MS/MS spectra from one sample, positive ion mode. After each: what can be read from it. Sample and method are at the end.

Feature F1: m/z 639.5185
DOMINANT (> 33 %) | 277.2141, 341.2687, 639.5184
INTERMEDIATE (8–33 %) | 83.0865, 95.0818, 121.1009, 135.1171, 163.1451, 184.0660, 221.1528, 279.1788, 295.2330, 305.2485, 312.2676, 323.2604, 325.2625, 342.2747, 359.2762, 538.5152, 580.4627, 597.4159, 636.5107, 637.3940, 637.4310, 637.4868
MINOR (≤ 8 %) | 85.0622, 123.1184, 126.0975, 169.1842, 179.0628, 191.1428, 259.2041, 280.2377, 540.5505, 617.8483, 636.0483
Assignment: Small ions: 135.1171 C10H15+, 121.1009 C9H13+. Formula: undetermined. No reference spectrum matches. It comes off at 10.7 min.

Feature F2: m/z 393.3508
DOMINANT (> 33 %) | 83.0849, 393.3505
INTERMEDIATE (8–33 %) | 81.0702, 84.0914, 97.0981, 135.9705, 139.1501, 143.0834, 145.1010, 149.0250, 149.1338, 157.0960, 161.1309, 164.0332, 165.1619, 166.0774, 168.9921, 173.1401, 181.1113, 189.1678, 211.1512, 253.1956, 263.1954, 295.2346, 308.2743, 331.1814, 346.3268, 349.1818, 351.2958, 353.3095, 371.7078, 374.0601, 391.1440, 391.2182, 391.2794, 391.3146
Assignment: Tentative composition C29H45+. Much of the strong signal is not assigned to this ion. It comes off at 11.1 min.

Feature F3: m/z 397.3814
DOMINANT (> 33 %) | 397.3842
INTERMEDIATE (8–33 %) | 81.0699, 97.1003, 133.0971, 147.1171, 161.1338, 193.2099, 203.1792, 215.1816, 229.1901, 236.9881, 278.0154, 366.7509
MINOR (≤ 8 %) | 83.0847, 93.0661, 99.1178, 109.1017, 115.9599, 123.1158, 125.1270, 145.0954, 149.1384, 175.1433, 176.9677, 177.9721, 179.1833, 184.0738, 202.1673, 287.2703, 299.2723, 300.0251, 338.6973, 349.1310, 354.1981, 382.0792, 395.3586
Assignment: Small ions: 147.1171 C11H15+, 133.0971 C5H13N2O2+, 123.1158 C9H15+, 109.1017 C8H13+, 97.1003 C7H13+, 83.0847 C6H11+, 81.0699 C6H9+. Formula: undetermined. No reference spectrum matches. It comes off at 11.1 min.

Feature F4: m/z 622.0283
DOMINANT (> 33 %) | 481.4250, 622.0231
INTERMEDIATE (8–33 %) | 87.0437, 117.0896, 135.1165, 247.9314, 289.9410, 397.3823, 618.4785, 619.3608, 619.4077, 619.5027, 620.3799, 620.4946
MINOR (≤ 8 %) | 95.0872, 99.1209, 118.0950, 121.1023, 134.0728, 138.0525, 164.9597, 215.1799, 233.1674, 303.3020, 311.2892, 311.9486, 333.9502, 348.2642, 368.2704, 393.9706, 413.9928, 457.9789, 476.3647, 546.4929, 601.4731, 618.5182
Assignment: Small ions: 135.1165 C10H15+, 87.0437 C4H7O2+. Formula: undetermined. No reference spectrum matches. It comes off at 11.1 min.

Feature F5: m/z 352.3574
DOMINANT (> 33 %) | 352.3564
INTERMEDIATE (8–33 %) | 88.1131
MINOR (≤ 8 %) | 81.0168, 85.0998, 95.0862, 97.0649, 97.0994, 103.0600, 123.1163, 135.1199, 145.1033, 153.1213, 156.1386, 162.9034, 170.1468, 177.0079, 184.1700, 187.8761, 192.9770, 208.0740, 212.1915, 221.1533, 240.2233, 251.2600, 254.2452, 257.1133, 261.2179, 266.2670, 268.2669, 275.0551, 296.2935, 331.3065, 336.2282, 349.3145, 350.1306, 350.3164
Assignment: Neutral losses: C4H8 to 296.2935. Small ions: 156.1386 C9H18NO+, 123.1163 C9H15+, 97.0649 C6H9O+. Formula: undetermined. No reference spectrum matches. It comes off at 11.2 min.

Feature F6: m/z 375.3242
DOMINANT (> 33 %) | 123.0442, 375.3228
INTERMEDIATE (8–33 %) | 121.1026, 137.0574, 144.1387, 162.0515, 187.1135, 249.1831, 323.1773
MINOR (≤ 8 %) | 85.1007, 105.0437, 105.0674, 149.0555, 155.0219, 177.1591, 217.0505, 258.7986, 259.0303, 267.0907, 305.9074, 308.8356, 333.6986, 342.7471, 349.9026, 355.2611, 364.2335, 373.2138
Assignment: Small ions: 144.1387 C8H18NO+, 123.0442 C7H7O2+, 105.0437 C6H5N2+, 85.1007 C6H13+. Formula: undetermined. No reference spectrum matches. It comes off at 11.3 min.

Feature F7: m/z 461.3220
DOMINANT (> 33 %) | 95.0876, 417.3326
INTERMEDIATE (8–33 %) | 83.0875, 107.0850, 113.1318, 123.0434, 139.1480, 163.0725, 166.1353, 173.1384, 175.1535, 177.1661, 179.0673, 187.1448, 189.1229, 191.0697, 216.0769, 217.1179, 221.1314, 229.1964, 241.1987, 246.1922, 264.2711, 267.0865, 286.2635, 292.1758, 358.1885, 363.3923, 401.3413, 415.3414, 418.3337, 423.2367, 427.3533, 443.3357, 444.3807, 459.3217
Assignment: Neutral losses: CO2 to 417.3326. Small ions: 173.1384 C7H17N4O+, 139.1480 C10H19+, 113.1318 C8H17+, 107.0850 C8H11+. Formula: undetermined. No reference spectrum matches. It comes off at 11.4 min.

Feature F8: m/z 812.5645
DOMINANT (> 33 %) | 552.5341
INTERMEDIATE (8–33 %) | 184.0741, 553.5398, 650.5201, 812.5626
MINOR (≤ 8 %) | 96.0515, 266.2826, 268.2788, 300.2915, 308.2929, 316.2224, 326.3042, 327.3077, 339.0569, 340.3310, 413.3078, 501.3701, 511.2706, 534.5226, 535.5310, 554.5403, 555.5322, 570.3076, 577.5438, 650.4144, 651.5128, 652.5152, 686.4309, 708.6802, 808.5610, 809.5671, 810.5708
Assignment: Ion C41H83NO12P+, likely [M+H]+ of C41H82NO12P; structure open. (p = 0.80). It comes off at 11.5 min.
Assigned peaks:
812.5626 precursor
651.5128 C39H72O5P+ (loss of C2H11NO7)
650.5201 C35H72NO9+ (loss of C6H11O3P)
552.5341 C35H70NO3+
534.5226 C35H68NO2+
326.3042 C20H40NO2+
308.2929 C20H38NO+

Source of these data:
Source: Mus musculus
Instrument: Bruker impact HD (Q-TOF)
This injection: material: feces; time: embryonic day 17.5
Dataset: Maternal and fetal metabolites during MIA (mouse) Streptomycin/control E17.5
